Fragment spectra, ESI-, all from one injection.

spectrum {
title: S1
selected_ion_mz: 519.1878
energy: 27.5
mz: 59.014, int: 0.06 C2H3O2-
mz: 83.014, int: 0.46 C4H3O2-
mz: 111.009, int: 0.05 C5H3O3-
mz: 122.037, int: 0.08
mz: 137.061, int: 0.14 C8H9O2-
mz: 177.020, int: 0.08 C9H5O4-
mz: 209.083, int: 0.05 C11H13O4-
mz: 221.082, int: 0.08 C12H13O4-
mz: 342.110, int: 0.11 C19H18O6-•
mz: 357.135, int: 1.00 C20H21O6-
}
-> Tentatively Styraxlignolide c, COc1ccc(CC2C(=O)OCC2Cc2ccc(OC3OC(CO)C(O)C(O)C3O)c(OC)c2)cc1O or a related isomer (C26H32O11, [M-H]-). Likely class: Lignan glycosides.

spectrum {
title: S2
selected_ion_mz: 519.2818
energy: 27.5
mz: 59.014, int: 0.31 C2H3O2-
mz: 71.014, int: 0.35 C3H3O2-
mz: 73.029, int: 0.21 C3H5O2-
mz: 83.014, int: 0.12 C4H3O2-
mz: 85.029, int: 0.22 C4H5O2-
mz: 101.024, int: 0.42 C4H5O3-
mz: 113.024, int: 0.19 C5H5O3-
mz: 161.046, int: 0.09 C6H9O5-
mz: 373.223, int: 0.33 C19H33O7-
mz: 519.282, int: 1.00 C25H43O11- (precursor)
}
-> Ion C25H43O11-, likely [M-H]- of C25H44O11; structure open.

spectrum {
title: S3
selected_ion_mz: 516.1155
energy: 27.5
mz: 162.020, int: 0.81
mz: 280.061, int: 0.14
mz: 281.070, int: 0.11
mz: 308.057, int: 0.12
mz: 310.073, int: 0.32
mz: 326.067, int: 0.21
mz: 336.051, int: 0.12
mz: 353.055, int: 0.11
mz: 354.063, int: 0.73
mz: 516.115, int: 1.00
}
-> Candidate ion formulas, none certain: C24H22NO12- (92% of fragment height); C16H28N3O12P2- (95% of fragment height). The first would be C24H23NO12 as [M-H]-. Assuming C24H22NO12-: fragments: 354.063 C18H12NO7-, 336.051 C18H10NO6-, 326.067 C17H12NO6-, 310.073 C17H12NO5-, 308.057 C17H10NO5-, 280.061 C16H10NO4-. Precursor loses C6H10O5 to 354.063, C6H12O6 to 336.051.

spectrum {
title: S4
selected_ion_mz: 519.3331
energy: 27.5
mz: 78.959, int: 0.08
mz: 99.009, int: 0.21 C4H3O3-
mz: 152.996, int: 0.09
mz: 163.017, int: 0.07
mz: 181.123, int: 0.22 C11H17O2-
mz: 199.134, int: 0.11 C11H19O3-
mz: 207.103, int: 0.45 C12H15O3-
mz: 225.113, int: 0.91 C12H17O4-
mz: 243.124, int: 1.00 C12H19O5-
mz: 281.249, int: 0.52 C18H33O2-
}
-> Ion C30H47O7-, likely [M-H]- of C30H48O7; structure open.

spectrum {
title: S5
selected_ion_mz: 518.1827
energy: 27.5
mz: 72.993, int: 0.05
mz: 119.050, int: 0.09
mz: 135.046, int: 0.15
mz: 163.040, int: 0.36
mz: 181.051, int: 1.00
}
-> Candidate ion formulas, none certain: C29H28NO8- (85% of fragment height). Assuming C29H28NO8-: assigned ions: 181.051 C9H9O4-, 163.040 C9H7O3-, 135.046 C8H7O2-, 119.050 C8H7O-, 72.993 C2HO3-.

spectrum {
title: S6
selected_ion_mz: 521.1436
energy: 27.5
mz: 145.030, int: 0.24 C9H5O2-
mz: 162.033, int: 0.07
mz: 163.040, int: 0.13 C9H7O3-
mz: 164.048, int: 0.15 C9H8O3-•
mz: 190.027, int: 0.37 C10H6O4-•
mz: 205.051, int: 1.00 C11H9O4-
mz: 223.061, int: 0.19 C11H11O5-
mz: 329.141, int: 0.15 C19H21O5-
mz: 485.167, int: 0.89 C22H29O12- (loss of HCl)
mz: 503.157, int: 0.11
}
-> Ion formula probably C22H30ClO12-.

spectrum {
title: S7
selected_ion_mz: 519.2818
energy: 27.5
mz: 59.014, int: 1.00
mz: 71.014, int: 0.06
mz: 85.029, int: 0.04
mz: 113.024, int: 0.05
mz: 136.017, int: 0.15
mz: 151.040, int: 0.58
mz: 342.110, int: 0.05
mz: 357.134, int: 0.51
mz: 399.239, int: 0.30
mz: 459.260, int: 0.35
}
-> Candidate ion formulas, none certain: C26H39N4O7- (98% of fragment height). Precursor loses C2H4O2 to 459.260. By mass alone: 71.014 C3H3O2-, 59.014 C2H3O2-.

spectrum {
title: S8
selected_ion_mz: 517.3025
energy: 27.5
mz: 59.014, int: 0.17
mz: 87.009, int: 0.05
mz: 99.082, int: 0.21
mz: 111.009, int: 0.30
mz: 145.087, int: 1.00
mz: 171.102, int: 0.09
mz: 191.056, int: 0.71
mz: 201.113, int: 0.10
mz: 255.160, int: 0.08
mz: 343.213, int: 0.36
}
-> By mass alone: 145.087 C7H13O3-, 111.009 C5H3O3-, 99.082 C6H11O-, 59.014 C2H3O2-.

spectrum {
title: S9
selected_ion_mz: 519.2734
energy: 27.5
mz: 78.959, int: 0.44 O3P-
mz: 96.969, int: 0.05 H2O4P-
mz: 152.996, int: 1.00 C3H6O5P-
mz: 153.999, int: 0.02
mz: 171.007, int: 0.02
mz: 432.225, int: 0.03
mz: 519.273, int: 0.48 C25H44O9P- (precursor)
}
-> Ion C25H44O9P-, likely [M-H]- of C25H45O9P; structure open. Likely class: Glycerophospholipids.

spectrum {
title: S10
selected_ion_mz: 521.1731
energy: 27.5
mz: 59.014, int: 0.04
mz: 72.993, int: 0.03
mz: 75.009, int: 0.11 C2H3O3-
mz: 85.029, int: 0.03
mz: 89.024, int: 0.03
mz: 105.019, int: 0.04 C3H5O4-
mz: 143.035, int: 0.03
mz: 161.045, int: 0.12 C6H9O5-
mz: 179.056, int: 1.00 C6H11O6-
mz: 191.056, int: 0.30 C7H11O6-
}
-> Ion formula probably C18H33O17-.

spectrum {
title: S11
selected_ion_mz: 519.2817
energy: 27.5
mz: 59.014, int: 1.00 C2H3O2-
mz: 71.014, int: 0.11 C3H3O2-
mz: 85.029, int: 0.03
mz: 89.024, int: 0.07 C3H5O3-
mz: 101.025, int: 0.10 C4H5O3-
mz: 113.025, int: 0.08 C5H5O3-
mz: 127.040, int: 0.02
mz: 191.056, int: 0.09 C7H11O6-
mz: 399.240, int: 0.16 C21H35O7-
mz: 459.260, int: 0.34 C23H39O9- (loss of C2H4O2)
}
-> Ion formula probably C25H43O11-.

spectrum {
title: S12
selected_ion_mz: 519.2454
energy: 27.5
mz: 59.014, int: 0.97 C2H3O2-
mz: 71.014, int: 0.08 C3H3O2-
mz: 72.993, int: 0.03
mz: 89.024, int: 0.03
mz: 101.024, int: 0.10 C4H5O3-
mz: 113.024, int: 0.06 C5H5O3-
mz: 151.040, int: 0.02
mz: 199.134, int: 0.03
mz: 361.187, int: 1.00 C17H29O8-
}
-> Ion formula probably C24H39O12-.

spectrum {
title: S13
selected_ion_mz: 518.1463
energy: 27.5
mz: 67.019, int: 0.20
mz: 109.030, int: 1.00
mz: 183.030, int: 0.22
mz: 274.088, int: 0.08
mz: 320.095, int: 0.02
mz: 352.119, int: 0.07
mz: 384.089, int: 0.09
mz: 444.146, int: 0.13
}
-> Candidate ion formulas, none certain: C28H24NO9- (93% of fragment height). Assuming C28H24NO9-: peaks explained: 444.146 C26H22NO6-, 384.089 C23H14NO5-, 352.119 C20H18NO5-, 274.088 C18H12NO2-, 183.030 C8H7O5-, 109.030 C6H5O2-, 67.019 C4H3O-. Precursor loses C2H2O3 to 444.146.

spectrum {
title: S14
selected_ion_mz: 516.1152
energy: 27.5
mz: 160.041, int: 0.04
mz: 264.066, int: 0.02
mz: 280.061, int: 0.02
mz: 282.079, int: 0.07 C16H12NO4-
mz: 292.063, int: 0.02
mz: 309.065, int: 0.02
mz: 310.073, int: 1.00 C17H12NO5-
mz: 354.061, int: 0.05 C18H12NO7-
mz: 516.115, int: 0.14 C24H22NO12- (precursor)
}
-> Ion formula probably C24H22NO12-.

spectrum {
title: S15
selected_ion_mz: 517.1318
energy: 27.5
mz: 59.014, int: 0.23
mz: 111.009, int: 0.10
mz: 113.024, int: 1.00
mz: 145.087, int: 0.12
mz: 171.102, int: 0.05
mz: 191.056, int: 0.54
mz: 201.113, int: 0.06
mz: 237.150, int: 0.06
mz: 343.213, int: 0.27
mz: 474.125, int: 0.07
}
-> Candidate ion formulas, none certain: C20H25N2O14- (92% of fragment height); C21H29N2O9S2- (92% of fragment height). By mass alone: 145.087 C7H13O3-, 113.024 C5H5O3-, 111.009 C5H3O3-, 59.014 C2H3O2-. Often a marker: 113.024 (hexuronic acid or hexose fragment); isomers are possible.

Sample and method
Species named by the depositors: Coptis chinensis
Instrument: Q Exactive
Dataset: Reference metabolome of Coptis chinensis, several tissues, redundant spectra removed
